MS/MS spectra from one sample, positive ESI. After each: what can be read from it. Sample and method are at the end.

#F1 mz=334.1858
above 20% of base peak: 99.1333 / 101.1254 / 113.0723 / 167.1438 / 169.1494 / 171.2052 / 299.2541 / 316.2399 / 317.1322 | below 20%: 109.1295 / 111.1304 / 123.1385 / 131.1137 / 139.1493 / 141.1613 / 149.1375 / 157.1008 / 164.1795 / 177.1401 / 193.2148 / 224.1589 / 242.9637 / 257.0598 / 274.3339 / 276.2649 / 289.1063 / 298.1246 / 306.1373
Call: Tentative composition C15H28NO7+. This scan alone may not settle the call. Some main peaks are unassigned, so the spectrum may be mixed. RT 675 s.

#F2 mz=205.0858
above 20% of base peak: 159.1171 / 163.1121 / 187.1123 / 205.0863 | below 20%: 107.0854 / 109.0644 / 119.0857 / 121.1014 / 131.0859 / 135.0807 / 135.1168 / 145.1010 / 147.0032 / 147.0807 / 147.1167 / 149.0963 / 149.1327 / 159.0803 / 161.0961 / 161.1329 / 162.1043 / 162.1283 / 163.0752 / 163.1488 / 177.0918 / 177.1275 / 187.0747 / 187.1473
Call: Mass differences fit CO to 177.0918, CH2O2 to 159.0803, C2H2O3 to 131.0859, C3H2O3 to 119.0857. Tentative composition C12H13O3+. This scan alone may not settle the call. RT 675 s.

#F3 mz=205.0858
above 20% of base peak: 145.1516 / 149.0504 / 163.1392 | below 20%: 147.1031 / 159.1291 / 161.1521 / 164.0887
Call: The ion is C12H13O3+. This scan alone may not settle the call. Some main peaks are unassigned, so the spectrum may be mixed. RT 676 s.

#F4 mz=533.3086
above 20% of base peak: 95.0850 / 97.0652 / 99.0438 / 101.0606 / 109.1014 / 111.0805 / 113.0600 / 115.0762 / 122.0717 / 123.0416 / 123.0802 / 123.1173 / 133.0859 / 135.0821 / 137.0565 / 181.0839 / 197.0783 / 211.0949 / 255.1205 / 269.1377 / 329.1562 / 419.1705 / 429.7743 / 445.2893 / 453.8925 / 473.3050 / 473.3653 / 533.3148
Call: Tentative composition C30H45O8+. This scan alone may not settle the call. RT 676 s.

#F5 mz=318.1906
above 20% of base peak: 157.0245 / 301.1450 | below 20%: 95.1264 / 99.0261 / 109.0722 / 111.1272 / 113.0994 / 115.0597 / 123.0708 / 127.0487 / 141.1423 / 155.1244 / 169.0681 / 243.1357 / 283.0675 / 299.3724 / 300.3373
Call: The ion is C15H28NO6+. This scan alone may not settle the call. Some main peaks are unassigned, so the spectrum may be mixed. RT 679 s.

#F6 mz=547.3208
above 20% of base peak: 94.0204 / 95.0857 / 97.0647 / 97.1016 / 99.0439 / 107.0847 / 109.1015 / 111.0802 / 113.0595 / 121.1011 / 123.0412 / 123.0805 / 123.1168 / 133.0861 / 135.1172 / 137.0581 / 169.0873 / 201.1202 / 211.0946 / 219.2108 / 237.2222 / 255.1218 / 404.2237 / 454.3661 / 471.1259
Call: By mass alone: 133.0861 C6H13O3+, 97.0647 C6H9O+, 95.0857 C7H11+. Possible markers: 133.0861 (polyethylene glycol unit). RT 682 s.

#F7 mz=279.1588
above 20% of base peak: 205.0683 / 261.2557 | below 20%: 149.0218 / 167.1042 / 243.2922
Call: Tentative composition C16H23O4+. Some main peaks are unassigned, so the spectrum may be mixed. RT 684 s.

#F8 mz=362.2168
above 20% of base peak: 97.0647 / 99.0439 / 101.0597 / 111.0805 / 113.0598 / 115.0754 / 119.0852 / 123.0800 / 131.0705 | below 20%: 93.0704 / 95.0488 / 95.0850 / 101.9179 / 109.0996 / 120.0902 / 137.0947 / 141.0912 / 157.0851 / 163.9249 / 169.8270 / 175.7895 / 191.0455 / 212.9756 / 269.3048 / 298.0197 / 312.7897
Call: C17H32NO7+; most likely C17H28O7 as [M+NH4]+. No structure assigned. (p = 0.77). RT 686 s.

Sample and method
Organism: Homo sapiens
Instrument: LTQ Orbitrap Velos
Sample: time: 48 h; method: lipidomics LC-MS/MS positive mode, LTQ Orbitrap Velos; extract: chloroform/methanol lipid phase (MPLEx); treatment: Ebola virus infection; material: hepatocarcinoma cell line cells
Dataset: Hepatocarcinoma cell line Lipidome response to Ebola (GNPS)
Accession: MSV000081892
